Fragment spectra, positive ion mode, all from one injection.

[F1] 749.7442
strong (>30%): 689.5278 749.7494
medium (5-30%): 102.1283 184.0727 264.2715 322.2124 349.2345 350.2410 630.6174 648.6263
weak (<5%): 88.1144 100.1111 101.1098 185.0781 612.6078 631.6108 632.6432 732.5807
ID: Low-mass fragments fit 102.1283 C6H16N+, 100.1111 C6H14N+. No formula scored well. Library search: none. Retention 8.5 min.

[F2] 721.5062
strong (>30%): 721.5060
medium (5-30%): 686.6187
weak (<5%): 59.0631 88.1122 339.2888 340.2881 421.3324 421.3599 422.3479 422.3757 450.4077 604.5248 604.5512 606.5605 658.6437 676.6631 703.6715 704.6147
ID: Low-mass fragments fit 88.1122 C5H14N+. No formula scored well. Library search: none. Retention 8.9 min.

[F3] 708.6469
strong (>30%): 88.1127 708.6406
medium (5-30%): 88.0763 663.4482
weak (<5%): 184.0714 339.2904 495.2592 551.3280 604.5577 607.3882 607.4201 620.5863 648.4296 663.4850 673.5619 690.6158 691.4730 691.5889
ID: Low-mass fragments fit 88.1127 C5H14N+, 88.0763 C4H10NO+. Tentative formulas, best first: C44H86NO5+ (43% of fragment height). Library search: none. Retention 8.1 min.

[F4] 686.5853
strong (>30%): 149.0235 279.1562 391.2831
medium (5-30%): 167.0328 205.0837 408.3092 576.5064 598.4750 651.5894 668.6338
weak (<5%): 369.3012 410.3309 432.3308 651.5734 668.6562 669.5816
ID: Tentatively the lipid Cer 42:2;O2 (C42H81NO3, [M+K]+). Another ion of the same compound would help confirm this. Retention 8.5 min.

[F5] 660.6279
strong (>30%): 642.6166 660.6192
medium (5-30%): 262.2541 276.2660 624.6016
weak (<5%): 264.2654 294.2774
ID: Neutral losses: H2O to 642.6166. Tentative formulas, best first: C43H82NO3+ (59% of fragment height); C41H83NNaO3+ (92% of fragment height). Top candidate: [M+H]+ of C43H81NO3. Assuming C43H82NO3+: fragments: 642.6166 C43H80NO2+, 262.2541 C18H32N+. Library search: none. Retention 8.4 min.

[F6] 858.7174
strong (>30%): 823.6823 [C53H91O6+ (H2O + NH3 lost)] 858.7215 [precursor]
medium (5-30%): 547.4697 [C35H63O4+] 561.4494 [C35H61O5+] 573.4854 [C37H65O4+] 575.5040 [C37H67O4+] 587.4664 [C37H63O5+] 841.6923 [C53H93O7+ (NH3 lost)]
weak (<5%): 184.0720 [C9H12O4+•] 535.4337 [C33H59O5+] 545.4556 [C35H61O4+] 559.4339 [C35H59O5+] 563.4619 569.4558 [C37H61O4+] 571.4758 589.4849 [C37H65O5+] 601.5152 [C39H69O4+] 696.6888 [C44H90NO4+ (C9H6O3 lost)]
ID: Ion formula probably C53H96NO7+. Retention 8.8 min.

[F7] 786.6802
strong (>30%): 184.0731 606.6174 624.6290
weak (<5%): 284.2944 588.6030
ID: Neutral losses: C6H10O5 to 624.6290, C6H12O6 to 606.6174. No formula scored well. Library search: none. Retention 8.1 min.

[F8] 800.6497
strong (>30%): 800.6508 [precursor]
medium (5-30%): 184.0730 [C5H15NO4P+] 659.5981 [C43H79O4+ (C3H12NO3P lost)] 782.6729
weak (<5%): 264.2663 265.2742 618.6149 619.6205 [C45H79+ (CH12NO7P lost)] 620.6274 638.6290 741.5748 798.1118
ID: Tentatively the lipid PC O-38:2 (C46H90NO7P, [M+H]+). Retention 8.1 min.

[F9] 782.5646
strong (>30%): 782.5635 [precursor]
medium (5-30%): 184.0737 509.4189 523.4654 537.4507 723.4830
weak (<5%): 493.4098 495.4248 495.4481 549.4913 565.4736 565.4950 577.5154 599.4946 697.5800 722.5709 [C39H81NO8P+ (C3HNa lost)] 747.6130 765.6634
ID: Tentatively the lipid PC O-34:2;O (C42H82NO8P, [M+Na]+). Retention 8.7 min.

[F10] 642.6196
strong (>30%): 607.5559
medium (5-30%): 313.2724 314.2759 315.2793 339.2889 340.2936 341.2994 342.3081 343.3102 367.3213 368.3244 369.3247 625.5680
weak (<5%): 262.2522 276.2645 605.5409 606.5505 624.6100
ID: Ion formula probably C43H80NO2+. Another ion of the same compound would help confirm this. Some main peaks are unassigned, so the spectrum may be mixed. Retention 8.4 min.

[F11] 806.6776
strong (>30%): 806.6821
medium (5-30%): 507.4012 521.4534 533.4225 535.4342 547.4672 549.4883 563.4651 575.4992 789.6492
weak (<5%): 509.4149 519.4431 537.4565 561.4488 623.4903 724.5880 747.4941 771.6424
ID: Neutral losses: NH3 to 789.6492, H2O + NH3 to 771.6424. No formula scored well. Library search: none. Retention 8.7 min.

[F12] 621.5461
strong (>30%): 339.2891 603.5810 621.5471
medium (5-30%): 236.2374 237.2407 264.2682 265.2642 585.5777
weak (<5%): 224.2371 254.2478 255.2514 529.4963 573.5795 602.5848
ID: Ion formula probably C39H73O5+. Some main peaks are unassigned, so the spectrum may be mixed. Retention 8.0 min.

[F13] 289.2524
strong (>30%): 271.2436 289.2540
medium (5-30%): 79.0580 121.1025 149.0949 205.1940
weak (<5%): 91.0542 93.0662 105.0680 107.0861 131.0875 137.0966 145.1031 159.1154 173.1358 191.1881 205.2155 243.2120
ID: The ion is C20H33O+. This scan alone may not settle the call. Retention 8.4 min.

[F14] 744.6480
strong (>30%): 197.0798 [C10H13O4+] 709.6096 727.6090
medium (5-30%): 339.2889 [C21H39O3+] 371.3275 [C24H44NaO+] 445.3644 [C27H50NaO3+] 603.5327
weak (<5%): 121.1015 135.1161 149.1332 231.0987 237.1101 311.2924 419.3501 427.3544 509.3666 531.4899 629.5506
ID: Ion formula probably C45H87NNaO5+. Another ion of the same compound would help confirm this. Retention 8.9 min.

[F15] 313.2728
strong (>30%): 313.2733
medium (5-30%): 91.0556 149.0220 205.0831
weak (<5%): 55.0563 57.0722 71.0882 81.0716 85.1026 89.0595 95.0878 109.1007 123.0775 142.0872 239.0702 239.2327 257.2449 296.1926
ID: The ion is C19H37O3+. Possibly formed in the source. Retention 8.4 min.

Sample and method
Source: Homo sapiens
Medium: delipidated serum DMEM
Method: positive mode QTOF
Treatment: BSA-oleic acid
Material: cells
Time: 24 hours
Dose: 200 uM
Genotype: mock
Strain: HuH-7_Lok
Study: Metabolomics Workbench ST000680 - GNPS - Functional genomics study on Non Alcoholic fatty liver disease (NAFLD) - part III
